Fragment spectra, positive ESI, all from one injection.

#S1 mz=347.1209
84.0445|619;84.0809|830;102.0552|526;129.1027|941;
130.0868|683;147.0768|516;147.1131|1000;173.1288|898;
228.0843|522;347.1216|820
Low-mass fragments fit 173.1288 C8H17N2O2+, 147.1131 C6H15N2O2+, 147.0768 C5H11N2O3+, 130.0868 C6H12NO2+, 129.1027 C6H13N2O+, 102.0552 C4H8NO2+, 84.0809 C5H10N+, 84.0445 C4H6NO+. Often a marker: 84.0809 (lysine or pipecolate immonium), 84.0445 (glutamate or glutamine fragment); isomers are possible. RT = 0.2 min

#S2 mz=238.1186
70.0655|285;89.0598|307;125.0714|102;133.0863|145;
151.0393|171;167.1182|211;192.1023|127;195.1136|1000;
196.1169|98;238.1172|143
Best ion formula, uncertain: C11H16N3O3+. This scan alone may not settle the call. (p = 0.79). RT = 0.5 min.
Annotated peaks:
  m/z 238.1172 C11H16N3O3+ (precursor)
  m/z 195.1136 C10H15N2O2+ (loss of HNCO)
  m/z 167.1182 C9H15N2O+ (loss of C2HNO2)
  m/z 151.0393 C8H7O3+ (loss of C3H9N3)
  m/z 125.0714 C6H9N2O+
  m/z 70.0655 C4H8N+

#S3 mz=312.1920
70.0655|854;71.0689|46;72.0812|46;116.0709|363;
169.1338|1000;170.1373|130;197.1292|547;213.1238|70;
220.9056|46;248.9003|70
Tentatively Pro-Val-Pro, CC(C)C(NC(=O)C1CCCN1)C(=O)N1CCCC1C(=O)O or a related isomer (C15H25N3O4, [M+H]+). Likely class: Carboxylic acids and derivatives. (p = 0.61). RT = 0.7 min.
Annotated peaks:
  m/z 213.1238 C10H17N2O3+ (loss of C5H9NO)
  m/z 197.1292 C10H17N2O2+
  m/z 169.1338 C9H17N2O+
  m/z 116.0709 C5H10NO2+
  m/z 72.0812 C4H10N+
  m/z 70.0655 C4H8N+
Ranked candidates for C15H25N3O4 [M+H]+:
  Pro-Val-Pro, CC(C)C(NC(=O)C1CCCN1)C(=O)N1CCCC1C(=O)O (0.61)
  Val-pro-pro, CC(C)C(N)C(=O)N1CCCC1C(=O)N1CCCC1C(=O)O (0.06)
  not listed (0.33)

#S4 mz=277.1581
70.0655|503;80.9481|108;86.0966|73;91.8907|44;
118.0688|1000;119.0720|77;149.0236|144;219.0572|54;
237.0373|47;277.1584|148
Ion C12H25N2O3S+, likely [M+H]+ of C12H24N2O3S; structure open. Likely class: Carboxylic acids and derivatives. This scan alone may not settle the call. (p = 0.90). RT = 2.1 min.
Annotated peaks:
  m/z 277.1584 C12H25N2O3S+ (precursor)
  m/z 118.0688 C5H12NS+
  m/z 86.0966 C5H12N+
  m/z 70.0655 C4H8N+
Ranked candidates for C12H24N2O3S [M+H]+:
  CCC(C)C(NC(=O)C(CCSC)NC)C(=O)O (in silico) (0.12)
  CNC(CCSC)C(=O)NC(CC(C)C)C(=O)O (in silico) (0.03)
  not listed (0.85)

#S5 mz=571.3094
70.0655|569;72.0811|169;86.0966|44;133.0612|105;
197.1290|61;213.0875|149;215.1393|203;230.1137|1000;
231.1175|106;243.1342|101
Best ion formula, uncertain: C25H43N6O9+. Another ion of the same compound would help confirm this. (p = 0.70). RT = 2.1 min.
Annotated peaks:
  m/z 243.1342 C11H19N2O4+
  m/z 230.1137 C9H16N3O4+
  m/z 215.1393 C10H19N2O3+
  m/z 213.0875 C9H13N2O4+
  m/z 197.1290 C10H17N2O2+
  m/z 133.0612 C4H9N2O3+
  m/z 86.0966 C5H12N+
  m/z 72.0811 C4H10N+
  m/z 70.0655 C4H8N+

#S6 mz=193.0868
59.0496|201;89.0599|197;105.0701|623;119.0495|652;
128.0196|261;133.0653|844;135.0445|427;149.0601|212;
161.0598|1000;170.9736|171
Tentatively Sinapyl alcohol, COc1cc(C=CCO)cc(OC)c1O or a related isomer (C11H14O4, [M+H-H2O]+). This scan alone may not settle the call. (p = 0.67). RT = 2.3 min.
Annotated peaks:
  m/z 161.0598 C10H9O2+ (loss of CH4O)
  m/z 149.0601 C9H9O2+ (loss of C2H4O)
  m/z 135.0445 C8H7O2+ (loss of C3H6O)
  m/z 133.0653 C9H9O+ (loss of C2H4O2)
  m/z 119.0495 C8H7O+ (loss of C3H6O2)
  m/z 105.0701 C8H9+ (loss of C3H4O3)
  m/z 59.0496 C3H7O+
Ranked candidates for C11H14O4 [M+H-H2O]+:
  Sinapyl alcohol, COc1cc(C=CCO)cc(OC)c1O (0.30)
  not listed (0.70)

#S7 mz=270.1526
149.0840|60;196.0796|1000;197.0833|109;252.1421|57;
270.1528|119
Candidate ion formulas, none certain: C14H24NO2S+ 0.89. If right, neutral C14H23NO2S, [M+H]+. Under C14H24NO2S+: fragments: 252.1421 C14H22NOS+, 196.0796 C10H14NOS+. RT = 2.7 min

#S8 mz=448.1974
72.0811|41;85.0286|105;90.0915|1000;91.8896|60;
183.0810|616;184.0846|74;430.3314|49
Best ion formula, uncertain: C23H30NO8+. (p = 0.52). RT = 2.8 min.
Annotated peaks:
  m/z 183.0810 C13H11O+
  m/z 90.0915 C4H12NO+
  m/z 85.0286 C4H5O2+
  m/z 72.0811 C4H10N+

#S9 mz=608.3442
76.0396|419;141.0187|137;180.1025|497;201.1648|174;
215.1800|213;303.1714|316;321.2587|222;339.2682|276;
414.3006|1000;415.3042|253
Best ion formula, uncertain: C32H50NO10+. (p = 0.67). RT = 3.6 min.
Annotated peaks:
  m/z 414.3006 C26H40NO3+
  m/z 339.2682 C24H35O+
  m/z 321.2587 C24H33+
  m/z 215.1800 C16H23+
  m/z 201.1648 C15H21+
  m/z 180.1025 C10H14NO2+
  m/z 141.0187 C6H5O4+
  m/z 76.0396 C2H6NO2+
Ranked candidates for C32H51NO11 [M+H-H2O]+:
  Glycochenodeoxycholic acid 3-glucuronide, CC(CCC(=O)NCC(=O)O)C1CCC2C3C(O)CC4CC(OC5OC(C(=O)O)C(O)C(O)C5O)CCC4(C)C3CCC12C (0.23)
  not listed (0.77)

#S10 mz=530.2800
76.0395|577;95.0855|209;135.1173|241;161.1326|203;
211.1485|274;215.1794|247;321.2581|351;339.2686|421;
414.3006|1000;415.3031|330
The ion is C26H44NO8S+. (p = 0.93). RT = 3.7 min.
Annotated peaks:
  m/z 339.2686 C24H35O+
  m/z 321.2581 C24H33+
  m/z 215.1794 C16H23+
  m/z 211.1485 C16H19+
  m/z 161.1326 C12H17+
  m/z 135.1173 C10H15+
  m/z 95.0855 C7H11+
  m/z 76.0395 C2H6NO2+

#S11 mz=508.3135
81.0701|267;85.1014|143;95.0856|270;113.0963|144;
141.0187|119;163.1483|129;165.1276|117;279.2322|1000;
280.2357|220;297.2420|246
Low-mass fragments fit 165.1276 C11H17O+, 163.1483 C12H19+, 141.0187 C6H5O4+, 113.0963 C7H13O+, 95.0856 C7H11+, 85.1014 C6H13+, 81.0701 C6H9+. RT = 4.1 min

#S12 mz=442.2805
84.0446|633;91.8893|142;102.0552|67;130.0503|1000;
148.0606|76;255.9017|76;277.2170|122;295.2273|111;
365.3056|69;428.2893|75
Ion C23H40NO7+, likely [M+H]+ of C23H39NO7; structure open. Likely class: Carboxylic acids and derivatives. (p = 0.87). RT = 4.1 min.
Annotated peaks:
  m/z 295.2273 C18H31O3+
  m/z 277.2170 C18H29O2+
  m/z 148.0606 C5H10NO4+
  m/z 130.0503 C5H8NO3+
  m/z 102.0552 C4H8NO2+
  m/z 84.0446 C4H6NO+

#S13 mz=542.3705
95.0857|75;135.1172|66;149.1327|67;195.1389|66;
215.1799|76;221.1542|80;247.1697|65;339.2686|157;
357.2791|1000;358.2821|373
Ion C29H52NO8+, likely [M+NH4]+ of C29H48O8; structure open. Much of the strong signal is not assigned to this ion. RT = 4.5 min

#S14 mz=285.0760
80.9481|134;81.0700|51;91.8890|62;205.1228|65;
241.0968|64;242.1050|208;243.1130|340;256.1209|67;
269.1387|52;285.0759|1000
The ion is C16H13O5+. This scan alone may not settle the call. RT = 4.5 min

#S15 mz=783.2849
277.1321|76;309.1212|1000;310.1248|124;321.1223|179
Best ion formula, uncertain: C39H44N4NaO12+. (p = 0.55). RT = 4.5 min.
Annotated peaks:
  m/z 321.1223 C17H18N2NaO3+
  m/z 309.1212 C16H18N2NaO3+
  m/z 277.1321 C16H18N2NaO+
Ranked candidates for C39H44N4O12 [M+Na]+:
  Bilirubin glucuronide, C=CC1=C(C)C(=Cc2[nH]c(Cc3[nH]c(C=C4NC(=O)C(C)=C4C=C)c(C)c3CCC(=O)O)c(CCC(=O)OC3OC(C(=O)O)C(O)C(O)C3O)c2C)NC1=O (0.24)
  mono(glucosyluronic acid)bilirubin, C=CC1=C(C)C(=Cc2[nH]c(Cc3[nH]c(C=C4NC(=O)C(C)=C4C=C)c(C)c3CCC(=O)OC3OC(C(=O)O)C(O)C(O)C3O)c(CCC(=O)O)c2C)NC1=O (0.20)
  not listed (0.56)

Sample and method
Source: Homo sapiens
MS platform: Q Exactive
Preparation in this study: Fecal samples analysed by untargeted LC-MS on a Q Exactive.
Clinical group: inflammatory bowel disease
Material: feces
Title: IBD Stool Samples Metabolomics
Keywords: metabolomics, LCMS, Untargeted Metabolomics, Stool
